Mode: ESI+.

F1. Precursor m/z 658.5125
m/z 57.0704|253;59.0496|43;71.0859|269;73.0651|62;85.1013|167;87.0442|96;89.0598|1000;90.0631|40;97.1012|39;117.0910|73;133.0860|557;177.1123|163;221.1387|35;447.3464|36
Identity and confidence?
Tentatively C13-Alcohol-10-ethoxylate, CCCCCCCCCCCCCOCCOCCOCCOCCOCCOCCOCCOCCOCCOCCO or a related isomer (C33H68O11, [M+NH4]+). Class: Organooxygen compounds. Retention time: 291 s.
Candidates for C33H68O11 [M+NH4]+, with the chance of each: C13-Alcohol-10-ethoxylate, CCCCCCCCCCCCCOCCOCCOCCOCCOCCOCCOCCOCCOCCOCCO (0.38); CC(C)CCCCCCCCCCOCCOCCOCCOCCOCCOCCOCCOCCOCCOCCO (0.04); other (0.58)
Peak formulas, by exact mass: 177.1123: C8H17O4+; 133.0860: C6H13O3+; 117.0910: C6H13O2+; 89.0598: C4H9O2+; 87.0442: C4H7O2+; 85.1013: C6H13+; 73.0651: C4H9O+; 71.0859: C5H11+; 59.0496: C3H7O+; 57.0704: C4H9+

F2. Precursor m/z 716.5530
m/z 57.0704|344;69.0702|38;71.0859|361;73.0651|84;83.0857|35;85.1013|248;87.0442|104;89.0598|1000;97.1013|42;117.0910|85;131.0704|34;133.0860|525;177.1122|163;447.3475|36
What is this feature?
Tentatively CCCCCCCCCCCCCCOCCOCCOCCOCCOCCOCCOCCOCCOCCOCCOCCO or a related isomer (C36H74O12, [M+NH4]+). Class: Organooxygen compounds. Retention time: 292 s.
Candidates for C36H74O12 [M+NH4]+, with the chance of each: CCCCCCCCCCCCCCOCCOCCOCCOCCOCCOCCOCCOCCOCCOCCOCCO (0.56); other (0.44)
Peak formulas, by exact mass: 177.1122: C8H17O4+; 133.0860: C6H13O3+; 117.0910: C6H13O2+; 97.1013: C7H13+; 89.0598: C4H9O2+; 87.0442: C4H7O2+; 85.1013: C6H13+; 73.0651: C4H9O+; 71.0859: C5H11+; 57.0704: C4H9+

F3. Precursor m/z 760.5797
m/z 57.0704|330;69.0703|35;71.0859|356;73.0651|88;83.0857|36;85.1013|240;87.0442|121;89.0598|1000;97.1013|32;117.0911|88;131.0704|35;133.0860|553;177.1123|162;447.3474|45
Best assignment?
Tentatively CCCCCCCCCCCCCCOCCOCCOCCOCCOCCOCCOCCOCCOCCOCCOCCOCCO or a related isomer (C38H78O13, [M+NH4]+). Class: Organooxygen compounds. Retention time: 293 s.
Candidates for C38H78O13 [M+NH4]+, with the chance of each: CCCCCCCCCCCCCCOCCOCCOCCOCCOCCOCCOCCOCCOCCOCCOCCOCCO (0.53); other (0.47)
Peak formulas, by exact mass: 177.1123: C8H17O4+; 133.0860: C6H13O3+; 117.0911: C6H13O2+; 89.0598: C4H9O2+; 87.0442: C4H7O2+; 85.1013: C6H13+; 73.0651: C4H9O+; 71.0859: C5H11+; 57.0704: C4H9+

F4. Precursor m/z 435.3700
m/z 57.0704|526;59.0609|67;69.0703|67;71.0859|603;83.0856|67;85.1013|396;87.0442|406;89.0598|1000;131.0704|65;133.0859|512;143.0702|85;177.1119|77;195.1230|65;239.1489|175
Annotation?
Tentatively CCCCCCCCCCCCCCOCCOCCOCCOCCOCCO or a related isomer (C24H50O6, [M+H]+). Class: Organooxygen compounds. Retention time: 294 s.
Candidates for C24H50O6 [M+H]+, with the chance of each: CCCCCCCCCCCCCCOCCOCCOCCOCCOCCO (0.52); other (0.48)
Peak formulas, by exact mass: 239.1489: C10H23O6+; 195.1230: C8H19O5+; 143.0702: C7H11O3+; 131.0704: C6H11O3+; 87.0442: C4H7O2+; 85.1013: C6H13+; 83.0856: C6H11+; 71.0859: C5H11+; 69.0703: C5H9+; 57.0704: C4H9+

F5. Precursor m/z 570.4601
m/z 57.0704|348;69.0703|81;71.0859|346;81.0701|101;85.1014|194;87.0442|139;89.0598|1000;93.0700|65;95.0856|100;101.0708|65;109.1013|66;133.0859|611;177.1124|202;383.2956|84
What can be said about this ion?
Tentatively CCCCCCCCCCCCCOCCOCCOCCOCCOCCOCCOCCOCCO or a related isomer (C29H60O9, [M+NH4]+). Class: Organooxygen compounds. Retention time: 295 s.
Candidates for C29H60O9 [M+NH4]+, with the chance of each: CCCCCCCCCCCCCOCCOCCOCCOCCOCCOCCOCCOCCO (0.51); CC(C)CCCCCCCCCCOCCOCCOCCOCCOCCOCCOCCOCCO (0.05); CCCCCCCCCCCC(C)OCCOCCOCCOCCOCCOCCOCCOCCO (0.04); other (0.40)
Peak formulas, by exact mass: 177.1124: C8H17O4+; 133.0859: C6H13O3+; 109.1013: C8H13+; 95.0856: C7H11+; 93.0700: C7H9+; 89.0598: C4H9O2+; 87.0442: C4H7O2+; 85.1014: C6H13+; 81.0701: C6H9+; 71.0859: C5H11+; 69.0703: C5H9+; 57.0704: C4H9+

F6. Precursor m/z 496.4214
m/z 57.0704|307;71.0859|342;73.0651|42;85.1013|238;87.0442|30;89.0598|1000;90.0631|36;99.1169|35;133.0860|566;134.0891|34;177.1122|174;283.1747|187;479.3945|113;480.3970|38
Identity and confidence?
Tentatively 3,6,9,12,15,18-Hexaoxadotriacontan-1-ol, CCCCCCCCCCCCCCOCCOCCOCCOCCOCCOCCO or a related isomer (C26H54O7, [M+NH4]+). Class: Organooxygen compounds. Retention time: 298 s.
Candidates for C26H54O7 [M+NH4]+, with the chance of each: 3,6,9,12,15,18-Hexaoxadotriacontan-1-ol, CCCCCCCCCCCCCCOCCOCCOCCOCCOCCOCCO (0.58); other (0.42)
Peak formulas, by exact mass: 479.3945: C26H55O7+ loss of NH3; 283.1747: C12H27O7+; 85.1013: C6H13+; 73.0651: C4H9O+; 71.0859: C5H11+; 57.0704: C4H9+

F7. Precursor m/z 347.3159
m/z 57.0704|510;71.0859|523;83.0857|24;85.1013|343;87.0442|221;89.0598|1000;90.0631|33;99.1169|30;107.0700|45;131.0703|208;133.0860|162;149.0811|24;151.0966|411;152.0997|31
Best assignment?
Likely 2-[2-(2-tetradecoxyethoxy)ethoxy]ethanol, CCCCCCCCCCCCCCOCCOCCOCCO or a close isomer (C20H42O4, [M+H]+). Class: Organooxygen compounds. Retention time: 302 s.
Candidates for C20H42O4 [M+H]+, with the chance of each: 2-[2-(2-tetradecoxyethoxy)ethoxy]ethanol, CCCCCCCCCCCCCCOCCOCCOCCO (0.70); other (0.30)
Peak formulas, by exact mass: 151.0966: C6H15O4+; 131.0703: C6H11O3+; 107.0700: C4H11O3+; 87.0442: C4H7O2+; 85.1013: C6H13+; 71.0859: C5H11+; 57.0704: C4H9+

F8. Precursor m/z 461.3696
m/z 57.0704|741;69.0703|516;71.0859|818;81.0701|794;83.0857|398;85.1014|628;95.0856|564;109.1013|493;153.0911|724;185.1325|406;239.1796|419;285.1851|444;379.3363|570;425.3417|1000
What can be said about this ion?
Small ions: 109.1013 C8H13+, 95.0856 C7H11+, 85.1014 C6H13+, 83.0857 C6H11+, 81.0701 C6H9+, 71.0859 C5H11+, 69.0703 C5H9+, 57.0704 C4H9+. No formula scored well. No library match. Retention time: 302 s.

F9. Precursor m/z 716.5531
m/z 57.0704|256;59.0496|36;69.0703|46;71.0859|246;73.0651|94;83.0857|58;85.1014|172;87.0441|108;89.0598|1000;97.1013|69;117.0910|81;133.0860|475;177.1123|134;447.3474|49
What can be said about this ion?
Tentatively CCCCCCCCCCCCCCOCCOCCOCCOCCOCCOCCOCCOCCOCCOCCOCCO or a related isomer (C36H74O12, [M+NH4]+). Class: Organooxygen compounds. Retention time: 303 s.
Candidates for C36H74O12 [M+NH4]+, with the chance of each: CCCCCCCCCCCCCCOCCOCCOCCOCCOCCOCCOCCOCCOCCOCCOCCO (0.56); other (0.44)
Peak formulas, by exact mass: 177.1123: C8H17O4+; 133.0860: C6H13O3+; 117.0910: C6H13O2+; 97.1013: C7H13+; 89.0598: C4H9O2+; 87.0441: C4H7O2+; 85.1014: C6H13+; 83.0857: C6H11+; 73.0651: C4H9O+; 71.0859: C5H11+; 69.0703: C5H9+; 57.0704: C4H9+

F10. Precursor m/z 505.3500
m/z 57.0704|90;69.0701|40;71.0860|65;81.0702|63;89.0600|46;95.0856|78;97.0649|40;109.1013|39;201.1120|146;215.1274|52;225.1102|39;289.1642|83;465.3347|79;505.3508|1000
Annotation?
Tentative composition C28H50NaO6+. Retention time: 303 s.
Peak formulas, by exact mass: 505.3508: C28H50NaO6+ (precursor); 289.1642: C14H25O6+; 225.1102: C10H18NaO4+; 215.1274: C11H19O4+; 201.1120: C10H17O4+; 109.1013: C8H13+; 97.0649: C6H9O+; 95.0856: C7H11+; 81.0702: C6H9+; 71.0860: C5H11+; 69.0701: C5H9+; 57.0704: C4H9+

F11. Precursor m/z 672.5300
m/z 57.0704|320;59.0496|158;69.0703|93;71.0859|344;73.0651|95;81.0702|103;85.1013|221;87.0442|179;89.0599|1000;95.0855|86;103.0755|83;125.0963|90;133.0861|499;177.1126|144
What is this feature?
Tentatively CCCCCCCCCCCCCCOCCOCCOCCOCCOCCOCCOCCOCCOCCOCCO or a related isomer (C34H70O11, [M+NH4]+). Class: Organooxygen compounds. Retention time: 305 s.
Candidates for C34H70O11 [M+NH4]+, with the chance of each: CCCCCCCCCCCCCCOCCOCCOCCOCCOCCOCCOCCOCCOCCOCCO (0.57); other (0.43)
Peak formulas, by exact mass: 177.1126: C8H17O4+; 133.0861: C6H13O3+; 103.0755: C5H11O2+; 95.0855: C7H11+; 89.0599: C4H9O2+; 87.0442: C4H7O2+; 85.1013: C6H13+; 81.0702: C6H9+; 73.0651: C4H9O+; 71.0859: C5H11+; 69.0703: C5H9+; 59.0496: C3H7O+; 57.0704: C4H9+

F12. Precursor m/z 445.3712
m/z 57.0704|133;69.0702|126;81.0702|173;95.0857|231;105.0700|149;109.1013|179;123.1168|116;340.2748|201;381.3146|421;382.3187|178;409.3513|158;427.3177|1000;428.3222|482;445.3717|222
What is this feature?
Neutral losses: 2 H2O to 409.3513. Small ions: 123.1168 C9H15+, 109.1013 C8H13+, 105.0700 C8H9+, 95.0857 C7H11+, 81.0702 C6H9+, 69.0702 C5H9+, 57.0704 C4H9+. No formula scored well. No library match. Retention time: 306 s.

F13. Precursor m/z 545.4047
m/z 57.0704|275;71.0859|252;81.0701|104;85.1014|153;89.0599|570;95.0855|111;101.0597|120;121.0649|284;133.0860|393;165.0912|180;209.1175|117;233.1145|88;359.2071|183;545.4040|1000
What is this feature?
Tentative composition C28H58NaO8+. This ion alone may not settle the call. Retention time: 307 s.
Peak formulas, by exact mass: 545.4040: C28H58NaO8+ (precursor); 209.1175: C12H17O3+; 165.0912: C10H13O2+; 121.0649: C8H9O+; 101.0597: C5H9O2+; 95.0855: C7H11+; 85.1014: C6H13+; 81.0701: C6H9+; 71.0859: C5H11+; 57.0704: C4H9+

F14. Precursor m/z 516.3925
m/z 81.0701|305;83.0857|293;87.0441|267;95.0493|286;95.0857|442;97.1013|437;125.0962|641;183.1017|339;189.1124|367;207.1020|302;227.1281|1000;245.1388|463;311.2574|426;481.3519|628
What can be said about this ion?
Tentative composition C28H54NO7+. Retention time: 307 s.
Peak formulas, by exact mass: 481.3519: C28H49O6+ loss of H2O + NH3; 311.2574: C19H35O3+; 245.1388: C12H21O5+; 227.1281: C12H19O4+; 207.1020: C12H15O3+; 189.1124: C9H17O4+; 183.1017: C10H15O3+; 97.1013: C7H13+; 95.0857: C7H11+; 95.0493: C6H7O+; 87.0441: C4H7O2+; 83.0857: C6H11+; 81.0701: C6H9+

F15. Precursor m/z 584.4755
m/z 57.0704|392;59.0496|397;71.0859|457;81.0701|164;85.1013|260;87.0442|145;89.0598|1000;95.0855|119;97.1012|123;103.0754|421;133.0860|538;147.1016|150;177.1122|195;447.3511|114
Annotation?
Tentatively CCCCCCCCCCCCCCOCCOCCOCCOCCOCCOCCOCCOCCO or a related isomer (C30H62O9, [M+NH4]+). Class: Organooxygen compounds. Retention time: 307 s.
Candidates for C30H62O9 [M+NH4]+, with the chance of each: CCCCCCCCCCCCCCOCCOCCOCCOCCOCCOCCOCCOCCO (0.38); other (0.62)
Peak formulas, by exact mass: 177.1122: C8H17O4+; 147.1016: C7H15O3+; 133.0860: C6H13O3+; 103.0754: C5H11O2+; 97.1012: C7H13+; 95.0855: C7H11+; 89.0598: C4H9O2+; 87.0442: C4H7O2+; 85.1013: C6H13+; 81.0701: C6H9+; 71.0859: C5H11+; 59.0496: C3H7O+; 57.0704: C4H9+

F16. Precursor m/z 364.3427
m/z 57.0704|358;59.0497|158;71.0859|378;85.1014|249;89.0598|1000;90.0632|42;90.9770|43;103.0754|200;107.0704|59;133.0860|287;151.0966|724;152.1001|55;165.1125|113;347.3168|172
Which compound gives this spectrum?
Tentatively 2-[2-(2-tetradecoxyethoxy)ethoxy]ethanol, CCCCCCCCCCCCCCOCCOCCOCCO or a related isomer (C20H42O4, [M+NH4]+). Class: Organooxygen compounds. Retention time: 311 s.
Candidates for C20H42O4 [M+NH4]+, with the chance of each: 2-[2-(2-tetradecoxyethoxy)ethoxy]ethanol, CCCCCCCCCCCCCCOCCOCCOCCO (0.63); other (0.37)
Peak formulas, by exact mass: 347.3168: C20H43O4+ loss of NH3; 165.1125: C7H17O4+; 151.0966: C6H15O4+; 107.0704: C4H11O3+; 103.0754: C5H11O2+; 85.1014: C6H13+; 71.0859: C5H11+; 59.0497: C3H7O+; 57.0704: C4H9+

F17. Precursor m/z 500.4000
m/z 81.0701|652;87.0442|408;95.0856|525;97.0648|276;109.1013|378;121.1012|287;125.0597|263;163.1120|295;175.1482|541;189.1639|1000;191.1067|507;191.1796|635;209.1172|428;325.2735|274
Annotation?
Small ions: 163.1120 C11H15O+, 121.1012 C9H13+, 109.1013 C8H13+, 95.0856 C7H11+, 87.0442 C4H7O2+, 81.0701 C6H9+. No formula scored well. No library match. Retention time: 314 s.

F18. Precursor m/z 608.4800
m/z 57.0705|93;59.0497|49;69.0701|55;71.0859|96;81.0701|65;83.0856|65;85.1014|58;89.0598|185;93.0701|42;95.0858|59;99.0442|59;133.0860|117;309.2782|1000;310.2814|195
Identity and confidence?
Small ions: 99.0442 C5H7O2+, 95.0858 C7H11+, 89.0598 C4H9O2+, 85.1014 C6H13+, 83.0856 C6H11+, 81.0701 C6H9+, 71.0859 C5H11+, 69.0701 C5H9+, 57.0705 C4H9+. No formula scored well. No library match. Retention time: 321 s.

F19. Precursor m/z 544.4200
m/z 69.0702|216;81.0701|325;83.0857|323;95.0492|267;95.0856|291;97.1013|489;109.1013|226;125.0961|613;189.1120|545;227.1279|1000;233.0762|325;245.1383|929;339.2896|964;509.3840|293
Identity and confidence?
Tentative composition C30H58NO7+. Retention time: 321 s.
Peak formulas, by exact mass: 509.3840: C30H53O6+ loss of H2O + NH3; 339.2896: C21H39O3+; 245.1383: C12H21O5+; 227.1279: C12H19O4+; 189.1120: C9H17O4+; 109.1013: C8H13+; 97.1013: C7H13+; 95.0856: C7H11+; 95.0492: C6H7O+; 83.0857: C6H11+; 81.0701: C6H9+; 69.0702: C5H9+

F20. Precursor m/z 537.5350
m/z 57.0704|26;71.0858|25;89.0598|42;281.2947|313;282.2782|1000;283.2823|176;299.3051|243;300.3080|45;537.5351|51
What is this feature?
Tentatively N-[2-(hexadecanoylamino)ethyl]hexadecanamide, CCCCCCCCCCCCCCCC(=O)NCCNC(=O)CCCCCCCCCCCCCCC or a related isomer (C34H68N2O2, [M+H]+). Class: Fatty Acyls. Retention time: 322 s.
Candidates for C34H68N2O2 [M+H]+, with the chance of each: N-[2-(hexadecanoylamino)ethyl]hexadecanamide, CCCCCCCCCCCCCCCC(=O)NCCNC(=O)CCCCCCCCCCCCCCC (0.68); other (0.32)
Peak formulas, by exact mass: 537.5351: C34H69N2O2+ (precursor); 299.3051: C18H39N2O+; 282.2782: C18H36NO+; 281.2947: C18H37N2+

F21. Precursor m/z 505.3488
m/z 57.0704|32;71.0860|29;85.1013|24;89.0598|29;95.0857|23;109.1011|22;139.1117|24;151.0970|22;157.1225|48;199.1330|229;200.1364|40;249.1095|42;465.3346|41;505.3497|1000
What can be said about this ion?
C28H50NaO6+; most likely C28H50O6 as [M+Na]+. No structure assigned. This ion alone may not settle the call. Retention time: 329 s.
Peak formulas, by exact mass: 505.3497: C28H50NaO6+ (precursor); 249.1095: C12H18NaO4+; 199.1330: C11H19O3+; 157.1225: C9H17O2+; 151.0970: C6H15O4+; 139.1117: C9H15O+; 109.1011: C8H13+; 95.0857: C7H11+; 85.1013: C6H13+; 71.0860: C5H11+; 57.0704: C4H9+

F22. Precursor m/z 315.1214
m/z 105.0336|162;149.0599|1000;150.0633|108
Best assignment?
[M+H]+ of C18H18O5, probably Diethylene glycol dibenzoate, O=C(OCCOCCOC(=O)c1ccccc1)c1ccccc1. Retention time: 332 s.
Candidates for C18H18O5 [M+H]+, with the chance of each: Diethylene glycol dibenzoate, O=C(OCCOCCOC(=O)c1ccccc1)c1ccccc1 (0.84); other (0.16)
Peak formulas, by exact mass: 149.0599: C9H9O2+ (piece *CCOC(=O)c1ccccc1); 105.0336: C7H5O+ benzoyl

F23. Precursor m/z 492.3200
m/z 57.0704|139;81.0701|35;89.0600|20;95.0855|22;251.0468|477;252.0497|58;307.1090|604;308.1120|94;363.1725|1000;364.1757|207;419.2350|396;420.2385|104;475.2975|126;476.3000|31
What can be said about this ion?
[M+NH4]+ of C28H43O4P; best candidate, uncertain: bis(2,4-ditert-butylphenyl) hydrogen phosphate, CC(C)(C)c1ccc(OP(=O)(O)Oc2ccc(C(C)(C)C)cc2C(C)(C)C)c(C(C)(C)C)c1. Class: Organic phosphoric acids and derivatives. Retention time: 335 s.
Candidates for C28H43O4P [M+NH4]+, with the chance of each: bis(2,4-ditert-butylphenyl) hydrogen phosphate, CC(C)(C)c1ccc(OP(=O)(O)Oc2ccc(C(C)(C)C)cc2C(C)(C)C)c(C(C)(C)C)c1 (0.64); bis(2,6-ditert-butylphenyl) hydrogen phosphate, CC(C)(C)c1cccc(C(C)(C)C)c1OP(=O)(O)Oc1c(C(C)(C)C)cccc1C(C)(C)C (0.04); bis(3,5-ditert-butylphenyl) hydrogen phosphate, CC(C)(C)c1cc(OP(=O)(O)Oc2cc(C(C)(C)C)cc(C(C)(C)C)c2)cc(C(C)(C)C)c1 (0.03); other (0.29)
Peak formulas, by exact mass: 475.2975: C28H44O4P+ loss of NH3; 419.2350: C24H36O4P+ loss of C4H11N; 363.1725: C20H28O4P+; 307.1090: C16H20O4P+; 251.0468: C12H12O4P+; 57.0704: C4H9+

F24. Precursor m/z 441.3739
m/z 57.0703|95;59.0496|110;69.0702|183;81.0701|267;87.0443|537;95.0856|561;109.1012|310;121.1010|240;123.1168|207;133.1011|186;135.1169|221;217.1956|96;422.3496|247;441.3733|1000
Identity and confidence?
C30H49O2+; most likely C30H48O2 as [M+H]+. No structure assigned. A better scan would help confirm this. Retention time: 338 s.
Candidates for C30H48O2 [M+H]+, with the chance of each: 11-oxo-beta-amyrin, CC1(C)CCC2(C)CCC3(C)C(=CC(=O)C4C5(C)CCC(O)C(C)(C)C5CCC43C)C2C1 (0.04); 11-oxo-alpha-amyrin, CC1CCC2(C)CCC3(C)C(=CC(=O)C4C5(C)CCC(O)C(C)(C)C5CCC43C)C2C1C (0.04); CC=CC=CC=CC=CC=CC=CCOC(=O)CCCCCCCCCCCCCCC (0.03); other (0.89)
Peak formulas, by exact mass: 441.3733: C30H49O2+ (precursor); 217.1956: C16H25+; 135.1169: C10H15+; 133.1011: C10H13+; 123.1168: C9H15+; 121.1010: C9H13+; 109.1012: C8H13+; 95.0856: C7H11+; 87.0443: C4H7O2+; 81.0701: C6H9+; 69.0702: C5H9+; 59.0496: C3H7O+; 57.0703: C4H9+

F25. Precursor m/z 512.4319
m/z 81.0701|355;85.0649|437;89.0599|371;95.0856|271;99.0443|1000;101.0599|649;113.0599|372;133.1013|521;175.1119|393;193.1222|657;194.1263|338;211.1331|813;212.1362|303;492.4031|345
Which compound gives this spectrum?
C30H58NO5+; most likely C30H54O5 as [M+NH4]+. No structure assigned. A better scan would help confirm this. Retention time: 340 s.
Peak formulas, by exact mass: 211.1331: C12H19O3+; 193.1222: C12H17O2+; 175.1119: C12H15O+; 133.1013: C10H13+; 113.0599: C6H9O2+; 101.0599: C5H9O2+; 99.0443: C5H7O2+; 95.0856: C7H11+; 85.0649: C5H9O+; 81.0701: C6H9+

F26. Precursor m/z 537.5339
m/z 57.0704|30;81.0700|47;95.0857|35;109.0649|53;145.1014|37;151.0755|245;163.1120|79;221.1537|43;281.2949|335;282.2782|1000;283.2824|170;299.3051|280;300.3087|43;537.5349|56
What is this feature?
Tentatively N-[2-(hexadecanoylamino)ethyl]hexadecanamide, CCCCCCCCCCCCCCCC(=O)NCCNC(=O)CCCCCCCCCCCCCCC or a related isomer (C34H68N2O2, [M+H]+). Class: Fatty Acyls. Retention time: 344 s.
Candidates for C34H68N2O2 [M+H]+, with the chance of each: N-[2-(hexadecanoylamino)ethyl]hexadecanamide, CCCCCCCCCCCCCCCC(=O)NCCNC(=O)CCCCCCCCCCCCCCC (0.65); other (0.35)
Peak formulas, by exact mass: 537.5349: C34H69N2O2+ (precursor); 299.3051: C18H39N2O+; 282.2782: C18H36NO+; 281.2949: C18H37N2+; 221.1537: C14H21O2+; 163.1120: C11H15O+; 151.0755: C9H11O2+; 109.0649: C7H9O+; 81.0700: C6H9+

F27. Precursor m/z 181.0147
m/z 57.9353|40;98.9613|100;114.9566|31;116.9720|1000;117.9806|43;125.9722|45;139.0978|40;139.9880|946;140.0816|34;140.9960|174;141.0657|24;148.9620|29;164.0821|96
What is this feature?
Reads as nickel adduct ion (NiC6H9N3+). Retention time: 346 s.

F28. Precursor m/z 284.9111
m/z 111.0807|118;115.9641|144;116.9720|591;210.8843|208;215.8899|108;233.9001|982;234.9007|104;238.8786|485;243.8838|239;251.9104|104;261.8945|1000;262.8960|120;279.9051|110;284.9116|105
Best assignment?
Likely inorganic or metal-containing ion. Retention time: 348 s.

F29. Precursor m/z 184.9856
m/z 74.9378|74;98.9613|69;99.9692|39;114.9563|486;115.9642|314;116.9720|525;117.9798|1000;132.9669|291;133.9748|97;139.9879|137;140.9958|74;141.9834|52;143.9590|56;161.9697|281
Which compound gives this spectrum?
Likely inorganic or metal-containing ion. Retention time: 350 s.

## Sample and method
Species: Homo sapiens
Mass spectrometer: Q Exactive
Study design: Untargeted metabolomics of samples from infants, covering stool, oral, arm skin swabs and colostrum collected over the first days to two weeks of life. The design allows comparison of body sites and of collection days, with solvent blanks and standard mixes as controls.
Time: day 7
Method: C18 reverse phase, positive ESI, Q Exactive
Material: arm skin swab
Extract: ethanol-water (9:1)
